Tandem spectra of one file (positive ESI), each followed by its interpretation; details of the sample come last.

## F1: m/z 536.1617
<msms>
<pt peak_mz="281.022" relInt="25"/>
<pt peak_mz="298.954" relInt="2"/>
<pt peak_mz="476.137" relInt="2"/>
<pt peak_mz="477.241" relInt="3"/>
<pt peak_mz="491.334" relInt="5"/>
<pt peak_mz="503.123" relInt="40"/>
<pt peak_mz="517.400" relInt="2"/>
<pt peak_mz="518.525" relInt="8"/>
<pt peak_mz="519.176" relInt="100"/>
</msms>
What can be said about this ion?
Likely siloxane background ion. This scan alone may not settle the call. tR 16.3 min.

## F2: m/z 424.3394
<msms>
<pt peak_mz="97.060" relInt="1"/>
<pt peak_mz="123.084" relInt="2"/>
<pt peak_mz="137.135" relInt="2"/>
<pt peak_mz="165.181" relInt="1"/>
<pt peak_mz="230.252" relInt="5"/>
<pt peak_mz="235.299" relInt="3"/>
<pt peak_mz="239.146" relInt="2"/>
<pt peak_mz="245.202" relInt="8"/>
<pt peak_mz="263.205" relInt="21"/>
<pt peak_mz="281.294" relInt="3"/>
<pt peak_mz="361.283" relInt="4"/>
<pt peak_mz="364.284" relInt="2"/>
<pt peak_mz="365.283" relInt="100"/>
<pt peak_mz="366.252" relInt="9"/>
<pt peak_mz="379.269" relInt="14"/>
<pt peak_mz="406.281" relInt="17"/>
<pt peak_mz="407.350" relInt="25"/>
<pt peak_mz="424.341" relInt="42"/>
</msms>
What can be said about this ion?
Best ion formula, uncertain: C25H46NO4+. Another ion of the same compound would help confirm this. Much of the strong signal is not assigned to this ion. tR 16.3 min.

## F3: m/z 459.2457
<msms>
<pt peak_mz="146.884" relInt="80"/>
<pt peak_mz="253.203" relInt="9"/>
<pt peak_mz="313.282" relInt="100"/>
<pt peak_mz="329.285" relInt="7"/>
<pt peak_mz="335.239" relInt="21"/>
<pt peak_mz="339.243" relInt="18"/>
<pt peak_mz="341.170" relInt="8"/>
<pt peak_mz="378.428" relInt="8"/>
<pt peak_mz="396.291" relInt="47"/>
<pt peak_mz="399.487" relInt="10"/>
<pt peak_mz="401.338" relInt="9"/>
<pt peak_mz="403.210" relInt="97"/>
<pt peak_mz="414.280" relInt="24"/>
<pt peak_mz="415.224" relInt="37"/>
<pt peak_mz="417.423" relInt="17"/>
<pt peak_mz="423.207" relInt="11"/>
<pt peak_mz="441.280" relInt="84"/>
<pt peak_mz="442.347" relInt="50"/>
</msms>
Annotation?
Best ion formula, uncertain: C21H41NaO7P+. This scan alone may not settle the call. Much of the strong signal is not assigned to this ion. tR 16.4 min.

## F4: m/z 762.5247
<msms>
<pt peak_mz="95.086" relInt="2"/>
<pt peak_mz="104.107" relInt="16" ann="C5H14NO+"/>
<pt peak_mz="124.999" relInt="2"/>
<pt peak_mz="184.072" relInt="100" ann="C5H15NO4P+"/>
<pt peak_mz="185.076" relInt="5"/>
<pt peak_mz="301.056" relInt="3"/>
<pt peak_mz="337.129" relInt="2"/>
<pt peak_mz="534.283" relInt="3"/>
<pt peak_mz="547.173" relInt="2"/>
<pt peak_mz="577.515" relInt="13" ann="C37H69O4+ (C3H8NO6P lost)"/>
<pt peak_mz="679.851" relInt="2"/>
</msms>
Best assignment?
Ion C40H77NO10P+, likely [M+H]+ of C40H76NO10P; structure open. tR 16.7 min.

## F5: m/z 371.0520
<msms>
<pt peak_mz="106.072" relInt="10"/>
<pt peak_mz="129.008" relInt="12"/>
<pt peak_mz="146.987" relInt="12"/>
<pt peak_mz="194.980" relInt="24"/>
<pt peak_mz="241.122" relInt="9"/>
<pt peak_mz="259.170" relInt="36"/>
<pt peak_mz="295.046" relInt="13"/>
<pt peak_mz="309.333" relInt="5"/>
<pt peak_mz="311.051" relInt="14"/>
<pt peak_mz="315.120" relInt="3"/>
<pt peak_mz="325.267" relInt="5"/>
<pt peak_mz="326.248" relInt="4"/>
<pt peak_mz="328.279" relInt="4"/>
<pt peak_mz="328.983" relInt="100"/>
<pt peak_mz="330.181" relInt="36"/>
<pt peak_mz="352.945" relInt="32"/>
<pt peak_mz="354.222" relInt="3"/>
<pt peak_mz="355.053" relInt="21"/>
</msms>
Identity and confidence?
Likely metal adduct ion. This scan alone may not settle the call. tR 16.8 min.

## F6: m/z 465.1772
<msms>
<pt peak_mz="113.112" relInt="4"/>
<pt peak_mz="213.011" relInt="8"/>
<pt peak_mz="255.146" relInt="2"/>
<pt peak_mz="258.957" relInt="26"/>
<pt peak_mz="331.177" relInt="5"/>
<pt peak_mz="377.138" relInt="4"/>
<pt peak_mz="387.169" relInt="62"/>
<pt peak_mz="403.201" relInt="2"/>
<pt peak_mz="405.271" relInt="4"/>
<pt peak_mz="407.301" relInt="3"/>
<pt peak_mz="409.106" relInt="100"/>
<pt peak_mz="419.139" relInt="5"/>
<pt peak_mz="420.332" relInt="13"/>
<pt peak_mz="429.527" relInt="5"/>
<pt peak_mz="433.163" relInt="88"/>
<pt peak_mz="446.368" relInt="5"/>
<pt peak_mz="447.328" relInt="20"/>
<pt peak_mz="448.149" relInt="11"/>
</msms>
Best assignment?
Formula candidates: C21H29N4O6S+, score 0.40. tR 17.0 min.

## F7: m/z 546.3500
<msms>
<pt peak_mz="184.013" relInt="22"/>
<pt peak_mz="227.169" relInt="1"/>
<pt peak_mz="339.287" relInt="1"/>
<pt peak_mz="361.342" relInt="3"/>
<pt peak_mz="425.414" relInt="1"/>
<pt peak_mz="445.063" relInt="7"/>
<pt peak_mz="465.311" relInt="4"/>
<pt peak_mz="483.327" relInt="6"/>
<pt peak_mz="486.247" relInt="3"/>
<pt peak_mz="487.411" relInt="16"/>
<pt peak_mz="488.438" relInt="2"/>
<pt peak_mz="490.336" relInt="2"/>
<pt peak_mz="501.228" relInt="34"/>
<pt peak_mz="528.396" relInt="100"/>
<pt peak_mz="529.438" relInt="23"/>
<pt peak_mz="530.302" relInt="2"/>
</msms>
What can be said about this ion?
Composition C28H53NO7P+; not identified further. This scan alone may not settle the call. Much of the strong signal is not assigned to this ion. tR 17.1 min.

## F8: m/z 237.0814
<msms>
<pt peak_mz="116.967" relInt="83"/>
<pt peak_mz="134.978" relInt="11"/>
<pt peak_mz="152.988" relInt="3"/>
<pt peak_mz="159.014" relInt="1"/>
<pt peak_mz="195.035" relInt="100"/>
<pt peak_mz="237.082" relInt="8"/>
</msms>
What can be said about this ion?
Likely calcium adduct ion: CaC8H21O3S+. tR 17.1 min.

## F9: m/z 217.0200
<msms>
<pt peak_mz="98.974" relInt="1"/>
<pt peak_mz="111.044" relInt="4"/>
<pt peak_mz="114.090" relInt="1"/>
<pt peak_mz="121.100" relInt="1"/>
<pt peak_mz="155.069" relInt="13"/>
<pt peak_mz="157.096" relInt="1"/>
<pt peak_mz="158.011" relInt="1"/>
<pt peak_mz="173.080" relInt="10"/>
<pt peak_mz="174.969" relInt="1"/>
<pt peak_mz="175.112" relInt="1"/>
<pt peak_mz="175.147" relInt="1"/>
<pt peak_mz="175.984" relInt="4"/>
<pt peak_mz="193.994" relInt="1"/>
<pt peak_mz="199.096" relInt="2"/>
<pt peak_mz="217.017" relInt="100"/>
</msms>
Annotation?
No annotation. tR 17.2 min.

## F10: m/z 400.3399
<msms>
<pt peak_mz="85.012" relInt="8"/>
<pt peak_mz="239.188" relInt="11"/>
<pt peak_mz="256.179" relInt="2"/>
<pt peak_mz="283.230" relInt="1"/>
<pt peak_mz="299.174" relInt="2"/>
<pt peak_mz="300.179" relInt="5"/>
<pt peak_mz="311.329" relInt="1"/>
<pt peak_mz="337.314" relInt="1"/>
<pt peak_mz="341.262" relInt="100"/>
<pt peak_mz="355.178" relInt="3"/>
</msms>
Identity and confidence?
Best ion formula, uncertain: C23H46NO4+. Much of the strong signal is not assigned to this ion. tR 17.3 min.

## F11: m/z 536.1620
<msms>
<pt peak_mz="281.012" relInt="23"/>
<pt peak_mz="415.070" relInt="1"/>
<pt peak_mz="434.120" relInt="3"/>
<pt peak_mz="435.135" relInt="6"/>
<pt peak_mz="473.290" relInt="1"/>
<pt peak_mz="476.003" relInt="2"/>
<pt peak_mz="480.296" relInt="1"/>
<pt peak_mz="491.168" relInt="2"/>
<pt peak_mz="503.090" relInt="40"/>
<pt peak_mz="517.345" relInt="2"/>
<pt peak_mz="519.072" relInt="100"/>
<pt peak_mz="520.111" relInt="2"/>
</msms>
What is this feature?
Likely siloxane background ion. This scan alone may not settle the call. tR 17.4 min.

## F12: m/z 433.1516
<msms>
<pt peak_mz="215.072" relInt="4" ann="C11H8FN4+"/>
<pt peak_mz="223.016" relInt="3"/>
<pt peak_mz="244.988" relInt="5"/>
<pt peak_mz="271.167" relInt="6"/>
<pt peak_mz="279.104" relInt="16" ann="C15H17ClFN2+ (C5H6N4O2 lost)"/>
<pt peak_mz="320.976" relInt="20"/>
<pt peak_mz="322.889" relInt="5"/>
<pt peak_mz="335.174" relInt="50" ann="C16H22FN5O2+•"/>
<pt peak_mz="377.103" relInt="100" ann="C17H17ClFN5O2+•"/>
<pt peak_mz="387.254" relInt="1"/>
<pt peak_mz="415.282" relInt="3"/>
</msms>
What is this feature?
Best ion formula, uncertain: C20H23ClFN6O2+. tR 17.5 min.
Ranked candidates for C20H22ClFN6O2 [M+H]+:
46% Parsaclisib, CCOc1c(C(C)n2nc(C)c3c(N)ncnc32)cc(Cl)c(F)c1C1CNC(=O)C1
54% not listed

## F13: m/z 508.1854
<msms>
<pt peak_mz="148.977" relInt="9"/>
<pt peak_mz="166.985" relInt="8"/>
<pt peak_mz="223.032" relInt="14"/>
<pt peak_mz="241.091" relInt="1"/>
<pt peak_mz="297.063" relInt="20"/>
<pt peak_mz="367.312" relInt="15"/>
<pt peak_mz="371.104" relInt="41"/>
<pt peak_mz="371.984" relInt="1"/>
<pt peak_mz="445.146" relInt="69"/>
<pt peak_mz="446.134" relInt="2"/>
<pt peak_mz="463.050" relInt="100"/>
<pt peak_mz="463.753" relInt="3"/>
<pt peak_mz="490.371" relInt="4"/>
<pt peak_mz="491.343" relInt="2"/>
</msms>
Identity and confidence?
Likely siloxane background ion. This scan alone may not settle the call. tR 17.6 min.

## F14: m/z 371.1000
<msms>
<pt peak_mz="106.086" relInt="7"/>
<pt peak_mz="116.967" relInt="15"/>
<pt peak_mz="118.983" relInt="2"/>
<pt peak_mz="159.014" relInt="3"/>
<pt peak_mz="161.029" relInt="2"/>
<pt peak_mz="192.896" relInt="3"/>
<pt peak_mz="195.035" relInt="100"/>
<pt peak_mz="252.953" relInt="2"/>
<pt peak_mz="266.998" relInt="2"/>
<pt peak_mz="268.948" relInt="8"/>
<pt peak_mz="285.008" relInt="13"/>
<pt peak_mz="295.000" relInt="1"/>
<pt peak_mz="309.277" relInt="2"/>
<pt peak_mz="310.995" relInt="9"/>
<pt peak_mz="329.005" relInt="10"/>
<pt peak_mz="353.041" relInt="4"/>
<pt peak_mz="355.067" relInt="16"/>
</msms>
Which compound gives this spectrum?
Likely siloxane background ion. This scan alone may not settle the call. tR 17.8 min.

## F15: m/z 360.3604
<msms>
<pt peak_mz="117.070" relInt="2"/>
<pt peak_mz="119.046" relInt="48"/>
<pt peak_mz="123.128" relInt="1"/>
<pt peak_mz="240.268" relInt="100" ann="C16H34N+ (C9H12 lost)"/>
<pt peak_mz="241.187" relInt="4"/>
<pt peak_mz="242.240" relInt="4"/>
<pt peak_mz="251.230" relInt="2"/>
<pt peak_mz="255.208" relInt="2"/>
<pt peak_mz="279.277" relInt="2"/>
<pt peak_mz="295.878" relInt="1"/>
<pt peak_mz="297.151" relInt="6"/>
<pt peak_mz="300.220" relInt="2"/>
<pt peak_mz="302.333" relInt="1"/>
<pt peak_mz="315.081" relInt="15"/>
<pt peak_mz="315.826" relInt="2"/>
<pt peak_mz="324.184" relInt="2"/>
<pt peak_mz="342.323" relInt="8"/>
<pt peak_mz="343.245" relInt="5"/>
</msms>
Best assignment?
Tentatively (4-ethylphenyl)methyl-dimethyl-tetradecylazanium, CCCCCCCCCCCCCC[N+](C)(C)Cc1ccc(CC)cc1 or a related isomer (C25H46N, [M]+). This scan alone may not settle the call. tR 18.1 min.
Ranked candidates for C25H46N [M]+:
56% (4-ethylphenyl)methyl-dimethyl-tetradecylazanium, CCCCCCCCCCCCCC[N+](C)(C)Cc1ccc(CC)cc1
44% not listed

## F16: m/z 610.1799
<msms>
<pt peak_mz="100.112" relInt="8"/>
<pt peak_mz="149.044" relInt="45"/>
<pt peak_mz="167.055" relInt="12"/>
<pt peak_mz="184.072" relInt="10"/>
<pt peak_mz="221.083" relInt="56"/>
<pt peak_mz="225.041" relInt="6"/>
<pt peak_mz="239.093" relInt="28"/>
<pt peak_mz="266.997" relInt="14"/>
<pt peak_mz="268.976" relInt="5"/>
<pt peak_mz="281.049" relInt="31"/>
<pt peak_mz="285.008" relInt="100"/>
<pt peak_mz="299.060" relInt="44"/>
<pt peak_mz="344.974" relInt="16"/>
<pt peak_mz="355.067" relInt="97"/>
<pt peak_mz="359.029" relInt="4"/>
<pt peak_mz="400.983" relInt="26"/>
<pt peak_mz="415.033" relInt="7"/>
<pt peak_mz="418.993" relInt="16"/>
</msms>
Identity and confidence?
Low-mass fragments fit 149.044 C5H9O5+, 100.112 C6H14N+. tR 18.1 min.

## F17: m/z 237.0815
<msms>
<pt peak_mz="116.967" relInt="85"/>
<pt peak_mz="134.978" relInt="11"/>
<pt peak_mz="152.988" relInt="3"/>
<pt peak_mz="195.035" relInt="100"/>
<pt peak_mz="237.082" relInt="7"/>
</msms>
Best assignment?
Likely calcium adduct ion: CaC8H21O3S+. tR 18.2 min.

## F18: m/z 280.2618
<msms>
<pt peak_mz="95.085" relInt="20" ann="C7H11+ (C11H23NO lost)"/>
<pt peak_mz="109.101" relInt="19" ann="C8H13+ (C10H21NO lost)"/>
<pt peak_mz="114.091" relInt="10" ann="C6H12NO+ (C12H22 lost)"/>
<pt peak_mz="123.116" relInt="15" ann="C9H15+ (C9H19NO lost)"/>
<pt peak_mz="128.106" relInt="10" ann="C7H14NO+ (C11H20 lost)"/>
<pt peak_mz="135.116" relInt="9" ann="C10H15+ (C8H19NO lost)"/>
<pt peak_mz="137.132" relInt="8" ann="C10H17+ (C8H17NO lost)"/>
<pt peak_mz="147.116" relInt="9" ann="C11H15+ (C7H19NO lost)"/>
<pt peak_mz="149.132" relInt="13" ann="C11H17+ (C7H17NO lost)"/>
<pt peak_mz="151.147" relInt="10" ann="C11H19+ (C7H15NO lost)"/>
<pt peak_mz="161.131" relInt="10"/>
<pt peak_mz="163.147" relInt="10" ann="C12H19+ (C6H15NO lost)"/>
<pt peak_mz="165.163" relInt="12" ann="C12H21+ (C6H13NO lost)"/>
<pt peak_mz="175.147" relInt="9"/>
<pt peak_mz="179.178" relInt="10" ann="C13H23+ (C5H11NO lost)"/>
<pt peak_mz="245.225" relInt="68" ann="C18H29+ (H2O + NH3 lost)"/>
<pt peak_mz="263.235" relInt="100" ann="C18H31O+ (NH3 lost)"/>
<pt peak_mz="280.262" relInt="99" ann="precursor"/>
</msms>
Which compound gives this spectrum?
A weak lead: FA 18:2 amide, C18H33NO, [M+H]+. tR 18.2 min.

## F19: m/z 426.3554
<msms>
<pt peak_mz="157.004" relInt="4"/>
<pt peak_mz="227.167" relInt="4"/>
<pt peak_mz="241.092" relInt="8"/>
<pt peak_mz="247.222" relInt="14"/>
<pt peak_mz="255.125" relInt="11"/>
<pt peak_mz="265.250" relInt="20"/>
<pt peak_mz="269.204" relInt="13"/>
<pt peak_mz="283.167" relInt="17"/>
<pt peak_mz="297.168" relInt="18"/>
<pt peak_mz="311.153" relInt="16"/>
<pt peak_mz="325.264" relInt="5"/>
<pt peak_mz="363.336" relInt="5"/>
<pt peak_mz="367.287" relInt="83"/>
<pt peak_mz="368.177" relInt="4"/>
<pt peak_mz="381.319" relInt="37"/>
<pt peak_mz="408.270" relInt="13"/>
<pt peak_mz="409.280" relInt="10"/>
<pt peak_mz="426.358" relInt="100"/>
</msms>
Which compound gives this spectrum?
Best ion formula, uncertain: C25H48NO4+. tR 18.3 min.

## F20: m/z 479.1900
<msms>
<pt peak_mz="117.009" relInt="32"/>
<pt peak_mz="127.015" relInt="33" ann="C2H8O4P+"/>
<pt peak_mz="147.020" relInt="29" ann="C5H8O3P+"/>
<pt peak_mz="165.030" relInt="7" ann="C5H10O4P+"/>
<pt peak_mz="179.045" relInt="21" ann="C6H12O4P+"/>
<pt peak_mz="193.062" relInt="3"/>
<pt peak_mz="195.040" relInt="9" ann="C6H12O5P+"/>
<pt peak_mz="206.980" relInt="3"/>
<pt peak_mz="209.056" relInt="16" ann="C7H14O5P+"/>
<pt peak_mz="211.050" relInt="4"/>
<pt peak_mz="227.067" relInt="9"/>
<pt peak_mz="243.017" relInt="20" ann="C6H13O6P2+"/>
<pt peak_mz="273.027" relInt="100" ann="C7H15O7P2+"/>
<pt peak_mz="323.175" relInt="9" ann="C18H28O3P+ (C3H9O5P lost)"/>
<pt peak_mz="353.186" relInt="15" ann="C19H30O4P+ (C2H7O4P lost)"/>
<pt peak_mz="419.849" relInt="3"/>
<pt peak_mz="423.129" relInt="4"/>
<pt peak_mz="479.193" relInt="35" ann="precursor"/>
</msms>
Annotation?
Ion C21H37O8P2+, likely [M+H]+ of C21H36O8P2; structure open. tR 18.4 min.
Ranked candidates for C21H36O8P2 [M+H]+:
13% COP(=O)(OC)OCC1(CO)COP(Oc2ccc(C(C)(C)C)cc2C(C)(C)C)OC1 (in silico)
87% not listed

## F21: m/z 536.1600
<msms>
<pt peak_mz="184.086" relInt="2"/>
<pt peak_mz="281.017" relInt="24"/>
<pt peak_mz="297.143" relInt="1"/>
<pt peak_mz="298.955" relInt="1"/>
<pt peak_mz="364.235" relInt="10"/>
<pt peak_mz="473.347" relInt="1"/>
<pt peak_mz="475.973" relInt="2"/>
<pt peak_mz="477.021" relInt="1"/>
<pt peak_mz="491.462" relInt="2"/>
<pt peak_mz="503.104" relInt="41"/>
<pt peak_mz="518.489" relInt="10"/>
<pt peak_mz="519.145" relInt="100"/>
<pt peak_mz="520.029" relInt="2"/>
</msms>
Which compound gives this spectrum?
Likely siloxane background ion. This scan alone may not settle the call. tR 18.6 min.

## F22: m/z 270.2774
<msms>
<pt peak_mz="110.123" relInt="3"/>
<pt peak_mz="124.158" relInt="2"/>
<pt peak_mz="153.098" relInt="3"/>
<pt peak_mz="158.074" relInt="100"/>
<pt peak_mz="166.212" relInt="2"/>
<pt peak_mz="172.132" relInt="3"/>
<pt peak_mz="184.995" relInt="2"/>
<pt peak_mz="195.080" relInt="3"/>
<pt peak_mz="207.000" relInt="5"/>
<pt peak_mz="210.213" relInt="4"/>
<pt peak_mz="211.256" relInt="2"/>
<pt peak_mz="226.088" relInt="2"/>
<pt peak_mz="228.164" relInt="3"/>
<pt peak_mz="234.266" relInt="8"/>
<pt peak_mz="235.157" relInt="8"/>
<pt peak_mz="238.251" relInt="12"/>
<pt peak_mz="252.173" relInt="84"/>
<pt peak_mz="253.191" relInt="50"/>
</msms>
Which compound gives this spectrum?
Best ion formula, uncertain: C17H36NO+. Much of the strong signal is not assigned to this ion. tR 18.6 min.

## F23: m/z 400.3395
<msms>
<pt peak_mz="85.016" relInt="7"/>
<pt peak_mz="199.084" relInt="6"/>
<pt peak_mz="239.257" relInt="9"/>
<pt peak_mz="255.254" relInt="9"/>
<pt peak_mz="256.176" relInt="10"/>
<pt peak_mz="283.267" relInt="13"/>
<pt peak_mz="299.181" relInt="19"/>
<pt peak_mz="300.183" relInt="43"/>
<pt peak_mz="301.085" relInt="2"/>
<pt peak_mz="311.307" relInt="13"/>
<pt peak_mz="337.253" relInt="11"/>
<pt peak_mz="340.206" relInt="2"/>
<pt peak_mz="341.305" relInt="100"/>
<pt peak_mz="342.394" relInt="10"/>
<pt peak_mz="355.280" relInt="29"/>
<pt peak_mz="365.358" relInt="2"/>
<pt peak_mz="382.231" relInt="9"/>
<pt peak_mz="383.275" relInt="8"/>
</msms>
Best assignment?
Composition C23H46NO4+; not identified further. Much of the strong signal is not assigned to this ion. tR 18.6 min.

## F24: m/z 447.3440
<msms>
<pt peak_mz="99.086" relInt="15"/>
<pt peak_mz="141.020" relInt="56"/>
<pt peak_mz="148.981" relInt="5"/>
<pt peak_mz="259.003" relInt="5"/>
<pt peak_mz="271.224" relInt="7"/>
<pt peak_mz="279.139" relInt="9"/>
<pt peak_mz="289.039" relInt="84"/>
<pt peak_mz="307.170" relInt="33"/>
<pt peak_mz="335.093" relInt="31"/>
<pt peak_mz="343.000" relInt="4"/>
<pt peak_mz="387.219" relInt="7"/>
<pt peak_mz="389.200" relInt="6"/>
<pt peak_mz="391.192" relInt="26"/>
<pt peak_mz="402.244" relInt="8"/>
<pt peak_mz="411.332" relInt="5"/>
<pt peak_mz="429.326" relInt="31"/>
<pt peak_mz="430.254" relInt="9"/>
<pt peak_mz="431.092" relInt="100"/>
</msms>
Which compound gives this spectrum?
Best ion formula, uncertain: C28H47O4+. This scan alone may not settle the call. Much of the strong signal is not assigned to this ion. tR 18.7 min.

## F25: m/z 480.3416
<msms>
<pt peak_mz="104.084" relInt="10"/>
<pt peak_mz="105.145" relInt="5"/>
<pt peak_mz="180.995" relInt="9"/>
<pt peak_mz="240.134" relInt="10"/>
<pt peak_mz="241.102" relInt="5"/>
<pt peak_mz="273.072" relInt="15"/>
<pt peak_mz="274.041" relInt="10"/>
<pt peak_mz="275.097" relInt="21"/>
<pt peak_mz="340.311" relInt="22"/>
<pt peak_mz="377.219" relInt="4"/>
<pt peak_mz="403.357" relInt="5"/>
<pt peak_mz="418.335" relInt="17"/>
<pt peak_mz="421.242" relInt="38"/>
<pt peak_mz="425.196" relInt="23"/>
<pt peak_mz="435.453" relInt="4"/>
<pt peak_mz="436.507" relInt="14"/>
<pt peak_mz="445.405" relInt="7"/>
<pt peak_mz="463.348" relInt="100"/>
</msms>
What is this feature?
Best ion formula, uncertain: C24H51NO6P+. This scan alone may not settle the call. Much of the strong signal is not assigned to this ion. tR 18.7 min.

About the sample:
Species: Mus musculus
Instrument: LTQ Orbitrap Velos
Preparation in this study: MPLEx chloroform/methanol extraction of homogenized lung; lipid (organic) phase analyzed by LC-MS/MS on LTQ Orbitrap Velos, positive mode.
Method: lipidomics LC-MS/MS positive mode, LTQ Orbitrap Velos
Material: lung
Treatment: mock infection (PBS)
Time: 2 days
Dataset: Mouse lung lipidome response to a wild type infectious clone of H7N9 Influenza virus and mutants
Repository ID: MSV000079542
